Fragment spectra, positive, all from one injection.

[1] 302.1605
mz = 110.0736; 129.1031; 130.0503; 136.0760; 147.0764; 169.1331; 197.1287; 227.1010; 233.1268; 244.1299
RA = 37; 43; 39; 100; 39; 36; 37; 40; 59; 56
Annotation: Unknown. tR 157 s.

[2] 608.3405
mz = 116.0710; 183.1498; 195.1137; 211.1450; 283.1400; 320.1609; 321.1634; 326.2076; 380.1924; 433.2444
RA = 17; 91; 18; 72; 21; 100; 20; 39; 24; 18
ion = C5H10NO2+; C10H19N2O+; C10H15N2O2+; C11H19N2O2+; -; -; -; -; -; -
Annotation: Ion C28H46N7O8+, likely [M+H]+ of C28H45N7O8; structure open. tR 211 s.

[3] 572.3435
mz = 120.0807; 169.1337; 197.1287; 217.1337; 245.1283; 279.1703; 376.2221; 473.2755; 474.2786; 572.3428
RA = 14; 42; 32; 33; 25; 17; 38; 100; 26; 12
ion = C8H10N+; C9H17N2O+; C10H17N2O2+; C13H17N2O+; C14H17N2O2+; C15H23N2O3+; -; C25H37N4O5+ (C5H9NO lost); -; precursor
Annotation: Tentatively CC(C)CC(NC(=O)C(Cc1ccccc1)NC(=O)C1CCCN1C(=O)C1CCCN1C(=O)C(N)C(C)C)C(=O)O or a related isomer (C30H45N5O6, [M+H]+). Likely class: Polypeptides. tR 233 s.
Ranked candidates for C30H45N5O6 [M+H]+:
CC(C)CC(NC(=O)C(Cc1ccccc1)NC(=O)C1CCCN1C(=O)C1CCCN1C(=O)C(N)C(C)C)C(=O)O, p=55%
CCC(C)C(NC(=O)C(Cc1ccccc1)NC(=O)C1CCCN1C(=O)C1CCCN1C(=O)C(N)C(C)C)C(=O)O (in silico), p=5%
none of these, p=40%

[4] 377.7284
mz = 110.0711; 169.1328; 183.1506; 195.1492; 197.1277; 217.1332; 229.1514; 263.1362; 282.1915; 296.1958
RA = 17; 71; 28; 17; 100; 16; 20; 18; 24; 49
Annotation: No confident match or formula. tR 240 s.

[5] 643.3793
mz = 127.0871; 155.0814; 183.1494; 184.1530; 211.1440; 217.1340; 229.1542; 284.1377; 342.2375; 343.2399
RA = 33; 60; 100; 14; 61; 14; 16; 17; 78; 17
ion = C6H11N2O+; C7H11N2O2+; C10H19N2O+; -; C11H19N2O2+; C13H17N2O+; C11H21N2O3+; -; -; -
Annotation: Tentatively CCC(C)C(NC(=O)C1CCCN1C(=O)C(Cc1ccccc1)NC(=O)C1CCCN1C(=O)CN)C(=O)NC(CC(C)C)C(=O)O or a related isomer (C33H50N6O7, [M+H]+). tR 250 s.
Ranked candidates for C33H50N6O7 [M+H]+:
CCC(C)C(NC(=O)C(NC(=O)C1CCCN1C(=O)C(Cc1ccccc1)NC(=O)C1CCCN1C(=O)CN)C(C)CC)C(=O)O, p=9%
CCC(C)C(NC(=O)C1CCCN1C(=O)C(Cc1ccccc1)NC(=O)C1CCCN1C(=O)CN)C(=O)NC(CC(C)C)C(=O)O, p=3%
none of these, p=88%

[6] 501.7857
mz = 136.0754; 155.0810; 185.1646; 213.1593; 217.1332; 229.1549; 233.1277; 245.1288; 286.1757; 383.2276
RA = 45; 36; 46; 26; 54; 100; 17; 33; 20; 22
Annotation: Not annotated. tR 257 s.

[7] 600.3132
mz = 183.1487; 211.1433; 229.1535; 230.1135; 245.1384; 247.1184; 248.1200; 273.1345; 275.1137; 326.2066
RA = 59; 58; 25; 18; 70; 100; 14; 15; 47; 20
ion = C10H19N2O+; C11H19N2O2+; C11H21N2O3+; -; -; -; -; -; -; -
Annotation: Ion formula probably C29H42N7O7+. tR 262 s.

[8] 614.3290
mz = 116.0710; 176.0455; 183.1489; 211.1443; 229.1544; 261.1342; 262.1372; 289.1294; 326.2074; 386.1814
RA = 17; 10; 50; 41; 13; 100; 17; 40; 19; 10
ion = C5H10NO2+; C8H6N3O2+; C10H19N2O+; C11H19N2O2+; C11H21N2O3+; -; -; -; -; -
Annotation: Ion formula probably C30H44N7O7+. tR 265 s.

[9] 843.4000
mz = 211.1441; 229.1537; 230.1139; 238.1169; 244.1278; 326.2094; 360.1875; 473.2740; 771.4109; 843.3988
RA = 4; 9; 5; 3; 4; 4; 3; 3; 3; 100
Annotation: Ion C41H56N8NaO10+, likely [M+Na]+ of C41H56N8O10; structure open. This ion alone may not settle the call. tR 268 s.

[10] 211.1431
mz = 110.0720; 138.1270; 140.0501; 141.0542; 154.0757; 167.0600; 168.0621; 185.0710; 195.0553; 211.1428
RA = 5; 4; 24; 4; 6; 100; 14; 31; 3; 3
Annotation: Composition C11H19N2O2+; not identified further. Some main peaks are unassigned, so the spectrum may be mixed. tR 270 s.

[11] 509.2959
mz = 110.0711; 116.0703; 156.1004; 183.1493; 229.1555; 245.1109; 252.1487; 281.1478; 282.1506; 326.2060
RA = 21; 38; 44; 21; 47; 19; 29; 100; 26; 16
ion = C5H8N3+; C5H10NO2+; -; C10H19N2O+; C11H21N2O3+; -; C16H18N3+; -; -; C16H28N3O4+
Annotation: Ion C25H41N4O7+, likely [M+H]+ of C25H40N4O7; structure open. Likely class: Polypeptides. This scan alone may not settle the call. tR 276 s.

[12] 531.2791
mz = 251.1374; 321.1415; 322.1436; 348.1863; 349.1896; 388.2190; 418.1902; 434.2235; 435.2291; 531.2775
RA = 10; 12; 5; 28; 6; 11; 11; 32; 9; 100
ion = -; -; -; -; -; -; -; C20H33N3NaO6+ (C5H7NO lost); -; precursor
Annotation: Ion C25H40N4NaO7+, likely [M+Na]+ of C25H40N4O7; structure open. This scan alone may not settle the call. tR 276 s.

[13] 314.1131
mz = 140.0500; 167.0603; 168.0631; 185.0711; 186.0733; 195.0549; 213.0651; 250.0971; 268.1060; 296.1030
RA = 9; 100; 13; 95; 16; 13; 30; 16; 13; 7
ion = C10H6N+; C11H7N2+; -; C11H9N2O+; -; C12H7N2O+; C12H9N2O2+; C15H12N3O+ (CH2O2 + H2O lost); C15H14N3O2+ (CH2O2 lost); C16H14N3O3+ (H2O lost)
Annotation: Tentatively CC(O)C(NC(=O)c1cc2c(cn1)[nH]c1ccccc12)C(=O)O (C16H15N3O4, [M+H]+). tR 277 s.
Ranked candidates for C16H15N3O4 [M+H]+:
CC(O)C(NC(=O)c1cc2c(cn1)[nH]c1ccccc12)C(=O)O, p=61%
CC(O)C(NC(=O)c1nccc2c1[nH]c1ccccc12)C(=O)O (in silico), p=4%
none of these, p=35%

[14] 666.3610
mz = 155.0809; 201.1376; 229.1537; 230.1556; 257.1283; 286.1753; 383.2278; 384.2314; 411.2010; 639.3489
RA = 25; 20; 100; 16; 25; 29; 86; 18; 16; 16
ion = C7H11N2O2+; C13H17N2+; C11H21N2O3+; -; C15H17N2O2+; -; -; -; -; C33H47N6O7+ (HCN lost)
Annotation: Ion C34H48N7O7+, likely [M+H]+ of C34H47N7O7; structure open. tR 278 s.

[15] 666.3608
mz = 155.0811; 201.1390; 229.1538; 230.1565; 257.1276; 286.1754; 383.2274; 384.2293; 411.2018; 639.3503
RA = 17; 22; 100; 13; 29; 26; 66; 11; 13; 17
ion = C7H11N2O2+; C13H17N2+; C11H21N2O3+; -; -; -; -; -; -; C33H47N6O7+ (HCN lost)
Annotation: Ion C34H48N7O7+, likely [M+H]+ of C34H47N7O7; structure open. tR 279 s.

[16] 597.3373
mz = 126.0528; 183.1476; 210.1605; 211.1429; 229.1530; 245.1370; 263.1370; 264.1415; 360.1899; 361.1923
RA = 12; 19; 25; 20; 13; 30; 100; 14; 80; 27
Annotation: Unassigned. tR 280 s.

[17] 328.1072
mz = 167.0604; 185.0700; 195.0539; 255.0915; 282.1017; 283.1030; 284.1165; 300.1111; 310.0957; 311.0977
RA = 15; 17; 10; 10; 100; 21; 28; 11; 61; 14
ion = C11H7N2+; C11H9N2O+; C12H7N2O+; C18H11N2+ (C2H3NO2 lost); C19H12N3+ (CH2O2 lost); -; C19H14N3+ (CO2 lost); C19H14N3O+ (CO lost); C20H12N3O+ (H2O lost); -
Annotation: Ion C20H14N3O2+, likely [M+H]+ of C20H13N3O2; structure open. tR 302 s.
Ranked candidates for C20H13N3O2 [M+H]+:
1-(1H-indol-3-yl)-9H-pyrido[3,4-b]indole-3-carboxylic acid, O=C(O)c1cc2c([nH]c3ccccc32)c(-c2c[nH]c3ccccc23)n1, p=45%
Bisindolylmaleimide, O=C1N=C(O)C(c2c[nH]c3ccccc23)=C1c1c[nH]c2ccccc12, p=3%
none of these, p=52%

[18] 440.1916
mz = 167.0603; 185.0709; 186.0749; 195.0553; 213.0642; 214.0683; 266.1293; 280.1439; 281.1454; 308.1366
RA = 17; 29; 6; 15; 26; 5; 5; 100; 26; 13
ion = C11H7N2+; C11H9N2O+; -; C12H7N2O+; -; -; C16H16N3O+; -; -; -
Annotation: Ion C22H26N5O5+, likely [M+H]+ of C22H25N5O5; structure open. tR 306 s.
Ranked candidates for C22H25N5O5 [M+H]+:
CC(C)CC(NC(=O)c1cc2c(cn1)[nH]c1ccccc12)C(=O)NC(CC(N)=O)C(=O)O (in silico), p=18%
none of these, p=82%

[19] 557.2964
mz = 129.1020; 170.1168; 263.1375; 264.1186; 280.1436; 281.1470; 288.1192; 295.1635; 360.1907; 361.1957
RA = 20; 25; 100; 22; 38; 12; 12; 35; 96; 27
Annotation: No confident match or formula. tR 307 s.

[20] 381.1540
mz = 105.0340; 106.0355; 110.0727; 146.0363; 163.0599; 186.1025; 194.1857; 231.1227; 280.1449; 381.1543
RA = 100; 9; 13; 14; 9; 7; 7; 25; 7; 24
ion = C7H5O+; -; -; -; C6H11O5+; -; -; -; -; precursor
Annotation: Ion formula probably C17H26NaO8+. The call may need more than this one scan. tR 311 s.

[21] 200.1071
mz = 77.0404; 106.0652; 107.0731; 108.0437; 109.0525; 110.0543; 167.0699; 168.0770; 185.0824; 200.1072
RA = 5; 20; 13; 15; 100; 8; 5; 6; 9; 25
ion = C6H5+; C7H8N+ (C6H6O lost); -; C6H6NO+ (C7H8 lost); -; -; -; -; -; precursor
Annotation: Tentatively 3-(4-methylanilino)phenol, Cc1ccc(Nc2cccc(O)c2)cc1 or a related isomer (C13H13NO, [M+H]+). tR 316 s.

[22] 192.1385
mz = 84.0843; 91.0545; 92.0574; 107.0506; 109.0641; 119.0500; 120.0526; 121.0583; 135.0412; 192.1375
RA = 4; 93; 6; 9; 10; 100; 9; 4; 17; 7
ion = -; C7H7+; -; C7H7O+ (C5H11N lost); C7H9O+ (C5H9N lost); C8H7O+ (C4H11N lost); -; -; -; precursor
Annotation: Composition C12H18NO+; not identified further. Likely class: Benzene and substituted derivatives. This scan alone may not settle the call. tR 316 s.

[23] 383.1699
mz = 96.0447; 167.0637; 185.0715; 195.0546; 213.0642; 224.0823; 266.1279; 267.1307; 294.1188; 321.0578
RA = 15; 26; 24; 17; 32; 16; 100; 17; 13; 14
ion = C5H6NO+; -; C11H9N2O+; C12H7N2O+; -; C13H10N3O+; C16H16N3O+; -; -; -
Annotation: Tentatively CC(NC(=O)C(NC(=O)c1cc2c(cn1)[nH]c1ccccc12)C(C)C)C(=O)O or a related isomer (C20H22N4O4, [M+H]+). Likely class: Carboxylic acids and derivatives. This scan alone may not settle the call. tR 319 s.
Ranked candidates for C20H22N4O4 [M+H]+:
CC(NC(=O)C(NC(=O)c1cc2c(cn1)[nH]c1ccccc12)C(C)C)C(=O)O, p=60%
none of these, p=40%

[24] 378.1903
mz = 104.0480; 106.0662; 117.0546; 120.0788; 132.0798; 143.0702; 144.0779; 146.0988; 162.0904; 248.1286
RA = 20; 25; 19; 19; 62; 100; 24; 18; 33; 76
ion = C7H6N+; C7H8N+; C5H9O3+; -; C9H10N+; C7H11O3+; -; -; C10H12NO+; C14H18NO3+
Annotation: Ion C20H28NO6+, likely [M+H]+ of C20H27NO6; structure open. tR 320 s.
Ranked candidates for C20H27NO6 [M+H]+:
C=C(C)C(=O)OCC(O)CN(CC(O)COC(=O)C(=C)C)c1ccccc1, p=39%
none of these, p=61%

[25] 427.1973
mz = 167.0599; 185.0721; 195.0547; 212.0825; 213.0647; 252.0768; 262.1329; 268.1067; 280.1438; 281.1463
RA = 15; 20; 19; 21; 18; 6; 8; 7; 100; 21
ion = C11H7N2+; C11H9N2O+; C12H7N2O+; C12H10N3O+; C12H9N2O2+; C14H10N3O2+; C17H16N3+; C15H14N3O2+; C17H18N3O+; -
Annotation: Tentatively CCC(C)C(NC(=O)c1cc2c(cn1)[nH]c1ccccc12)C(=O)NC(C(=O)O)C(C)O or a related isomer (C22H26N4O5, [M+H]+). Likely class: Carboxylic acids and derivatives. tR 323 s.
Ranked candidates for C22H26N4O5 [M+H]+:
CC(C)CC(NC(=O)c1cc2c(cn1)[nH]c1ccccc12)C(=O)NC(C(=O)O)C(C)O, p=30%
CCC(C)C(NC(=O)c1cc2c(cn1)[nH]c1ccccc12)C(=O)NC(C(=O)O)C(C)O, p=29%
none of these, p=41%

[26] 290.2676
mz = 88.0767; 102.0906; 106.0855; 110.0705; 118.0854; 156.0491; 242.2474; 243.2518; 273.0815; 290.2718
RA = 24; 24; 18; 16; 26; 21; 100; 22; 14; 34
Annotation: Ion formula probably C16H36NO3+. This scan alone may not settle the call. tR 326 s.

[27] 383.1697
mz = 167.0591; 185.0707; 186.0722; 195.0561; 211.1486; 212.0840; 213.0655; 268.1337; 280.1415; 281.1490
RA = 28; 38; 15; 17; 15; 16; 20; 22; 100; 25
ion = C11H7N2+; C11H9N2O+; -; C12H7N2O+; C16H19+; -; C12H9N2O2+; C17H18NO2+; -; -
Annotation: Ion C20H23N4O4+, likely [M+H]+ of C20H22N4O4; structure open. This scan alone may not settle the call. tR 328 s.
Ranked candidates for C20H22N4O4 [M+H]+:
CC(NC(=O)C(NC(=O)c1cc2c(cn1)[nH]c1ccccc12)C(C)C)C(=O)O, p=47%
none of these, p=53%

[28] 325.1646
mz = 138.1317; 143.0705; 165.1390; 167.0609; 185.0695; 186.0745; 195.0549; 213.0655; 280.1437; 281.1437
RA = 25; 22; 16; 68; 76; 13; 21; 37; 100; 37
ion = -; -; C10H17N2+; C11H7N2+; C11H9N2O+; -; C12H7N2O+; C12H9N2O2+; C17H18N3O+ (CH3NO lost); -
Annotation: Ion C18H21N4O2+, likely [M+H]+ of C18H20N4O2; structure open. This scan alone may not settle the call. tR 331 s.
Ranked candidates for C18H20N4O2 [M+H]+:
Lunresertib, Cc1cc2c(C(N)=O)c(N)n(-c3c(C)ccc(O)c3C)c2nc1C, p=17%
none of these, p=83%

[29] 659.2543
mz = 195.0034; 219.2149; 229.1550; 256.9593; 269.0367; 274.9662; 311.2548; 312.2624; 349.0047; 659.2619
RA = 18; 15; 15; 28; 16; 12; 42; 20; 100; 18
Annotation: No confident match or formula. tR 341 s.

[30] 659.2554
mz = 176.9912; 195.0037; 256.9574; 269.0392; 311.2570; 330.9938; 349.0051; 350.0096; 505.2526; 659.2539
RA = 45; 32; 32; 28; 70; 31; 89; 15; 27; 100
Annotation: Unassigned. tR 345 s.

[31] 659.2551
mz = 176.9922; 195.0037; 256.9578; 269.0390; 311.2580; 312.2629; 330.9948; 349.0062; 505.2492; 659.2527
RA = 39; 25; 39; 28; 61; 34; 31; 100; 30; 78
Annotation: No annotation. tR 347 s.

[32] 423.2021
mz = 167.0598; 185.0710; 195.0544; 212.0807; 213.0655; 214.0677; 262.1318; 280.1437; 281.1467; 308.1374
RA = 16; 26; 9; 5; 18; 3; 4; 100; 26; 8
ion = C11H7N2+; C11H9N2O+; C12H7N2O+; C12H10N3O+; C12H9N2O2+; -; -; C17H18N3O+; -; C18H18N3O2+
Annotation: Tentatively CC(C)CC(NC(=O)c1cc2c(cn1)[nH]c1ccccc12)C(=O)N1CCCC1C(=O)O or a related isomer (C23H26N4O4, [M+H]+). Likely class: Carboxylic acids and derivatives. tR 348 s.
Ranked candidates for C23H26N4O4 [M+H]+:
CC(C)CC(NC(=O)c1cc2c(cn1)[nH]c1ccccc12)C(=O)N1CCCC1C(=O)O, p=67%
CCC(C)C(NC(=O)c1cc2c(cn1)[nH]c1ccccc12)C(=O)N1CCCC1C(=O)O, p=6%
none of these, p=27%

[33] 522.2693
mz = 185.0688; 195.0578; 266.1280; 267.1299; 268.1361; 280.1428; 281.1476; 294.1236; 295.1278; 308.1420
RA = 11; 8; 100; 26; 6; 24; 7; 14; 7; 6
ion = -; -; -; -; -; -; -; C17H16N3O2+; -; C18H18N3O2+
Annotation: Ion C28H36N5O5+, likely [M+H]+ of C28H35N5O5; structure open. tR 362 s.

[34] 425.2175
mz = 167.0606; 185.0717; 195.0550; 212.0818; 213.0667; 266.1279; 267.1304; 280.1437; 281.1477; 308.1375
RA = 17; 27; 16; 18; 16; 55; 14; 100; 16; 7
ion = C11H7N2+; C11H9N2O+; C12H7N2O+; C12H10N3O+; C12H9N2O2+; C16H16N3O+; -; C17H18N3O+; -; C18H18N3O2+
Annotation: Tentatively CC(C)CC(NC(=O)c1cc2c(cn1)[nH]c1ccccc12)C(=O)NC(C(=O)O)C(C)C or a related isomer (C23H28N4O4, [M+H]+). tR 363 s.
Ranked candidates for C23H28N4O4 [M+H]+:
CC(C)CC(NC(=O)c1cc2c(cn1)[nH]c1ccccc12)C(=O)NC(C(=O)O)C(C)C, p=22%
CCC(C)C(NC(=O)c1cc2c(cn1)[nH]c1ccccc12)C(=O)NC(C(=O)O)C(C)C, p=19%
none of these, p=59%

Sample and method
Source given for the study: environmental samples
MS platform: maXis
Study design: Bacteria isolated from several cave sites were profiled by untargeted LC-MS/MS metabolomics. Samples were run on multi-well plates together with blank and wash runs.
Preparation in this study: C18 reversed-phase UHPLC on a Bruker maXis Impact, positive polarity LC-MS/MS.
Material: bacterial isolate
Setting: cave
Title: Cave Bacteria Metabolic Profiling
Tags: Cave Bacteria
